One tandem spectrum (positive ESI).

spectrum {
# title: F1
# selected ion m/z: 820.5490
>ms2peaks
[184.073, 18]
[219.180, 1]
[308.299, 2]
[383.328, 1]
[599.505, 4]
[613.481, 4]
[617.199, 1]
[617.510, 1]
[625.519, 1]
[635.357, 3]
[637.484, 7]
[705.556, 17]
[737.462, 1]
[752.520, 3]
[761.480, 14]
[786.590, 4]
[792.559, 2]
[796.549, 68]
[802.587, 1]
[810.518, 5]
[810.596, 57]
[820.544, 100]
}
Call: Probably PC 36:4;O, C44H80NO9P, as [M+Na]+. This ion alone may not settle the call. (p = 0.82). It comes off at 5.3 min.

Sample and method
Organism or sample type: Mus musculus
Time: 10 months
Material: plasma
Treatment: maternal Western high-fat diet, no BPA
Project: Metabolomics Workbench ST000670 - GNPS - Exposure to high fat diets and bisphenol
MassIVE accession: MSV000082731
